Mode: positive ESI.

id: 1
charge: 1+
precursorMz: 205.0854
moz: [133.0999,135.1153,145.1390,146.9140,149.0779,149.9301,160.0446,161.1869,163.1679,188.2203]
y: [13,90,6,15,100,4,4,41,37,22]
Ion formula C12H13O3+; adduct and structure open. A better scan would help confirm this. Some main peaks are unassigned, so the spectrum may be mixed. RT = 27.4 min

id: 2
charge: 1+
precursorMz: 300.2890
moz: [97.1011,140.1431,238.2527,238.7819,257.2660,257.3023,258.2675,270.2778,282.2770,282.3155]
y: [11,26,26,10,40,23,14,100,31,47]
Best ion formula, uncertain: C18H38NO2+. RT = 27.9 min.
Peaks: 97.1011 = C7H13+; 140.1431 = C9H18N+; 238.2527 = C16H32N+ (loss of C2H6O2); 270.2778 = C17H36NO+ (loss of CH2O); 282.2770 = C18H36NO+ (loss of H2O)

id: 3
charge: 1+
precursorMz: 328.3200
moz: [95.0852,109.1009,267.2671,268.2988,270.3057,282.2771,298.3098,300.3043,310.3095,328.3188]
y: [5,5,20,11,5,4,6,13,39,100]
C20H42NO2+; most likely C20H41NO2 as [M+H]+. No structure assigned. RT = 27.5 min.
Peaks: 95.0852 = C7H11+; 109.1009 = C8H13+; 267.2671 = C18H35O+ (loss of C2H7NO); 268.2988 = C18H38N+ (loss of C2H4O2); 282.2771 = C18H36NO+ (loss of C2H6O); 298.3098 = C19H40NO+ (loss of CH2O); 310.3095 = C20H40NO+ (loss of H2O); 328.3188 = C20H42NO2+ (precursor)
Chance of each structure for C20H41NO2 [M+H]+: NAE 18:0, CCCCCCCCCCCCCCCCCC(=O)NCCO 0.13; none of these 0.87

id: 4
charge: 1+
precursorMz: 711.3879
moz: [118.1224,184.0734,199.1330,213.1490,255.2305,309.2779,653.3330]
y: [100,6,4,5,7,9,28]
Small ions: 118.1224 C6H16NO+. Tentative formulas, best first: C32H59N2O15+ (score 0.10, explains 84%). RT = 27.3 min

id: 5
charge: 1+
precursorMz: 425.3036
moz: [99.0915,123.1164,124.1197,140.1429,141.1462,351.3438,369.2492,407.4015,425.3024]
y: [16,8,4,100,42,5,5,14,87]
Small ions: 140.1429 C9H18N+, 123.1164 C9H15+, 99.0915 C5H11N2+. RT = 27.8 min

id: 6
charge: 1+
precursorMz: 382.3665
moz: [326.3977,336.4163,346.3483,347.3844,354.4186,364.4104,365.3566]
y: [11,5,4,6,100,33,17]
Best ion formula, uncertain: C24H48NO2+. Some main peaks are unassigned, so the spectrum may be mixed. RT = 27.6 min

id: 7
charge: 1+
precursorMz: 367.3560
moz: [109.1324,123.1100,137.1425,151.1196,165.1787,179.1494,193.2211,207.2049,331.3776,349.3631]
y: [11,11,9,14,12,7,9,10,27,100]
Best ion formula, uncertain: C24H47O2+. Some main peaks are unassigned, so the spectrum may be mixed. RT = 27.5 min

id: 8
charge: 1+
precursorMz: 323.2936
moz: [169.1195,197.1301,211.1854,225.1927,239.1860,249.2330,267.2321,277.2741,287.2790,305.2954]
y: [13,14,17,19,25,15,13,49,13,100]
Ion formula C21H39O2+; adduct and structure open. A better scan would help confirm this. Some main peaks are unassigned, so the spectrum may be mixed. RT = 27.3 min

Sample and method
Organism: Homo sapiens
Mass spectrometer: LTQ Orbitrap Velos
Sample metadata: method: lipidomics LC-MS/MS, HSST3 column, positive mode; treatment: mock infection (control); material: primary lung fibroblasts; time: 24 h
Dataset: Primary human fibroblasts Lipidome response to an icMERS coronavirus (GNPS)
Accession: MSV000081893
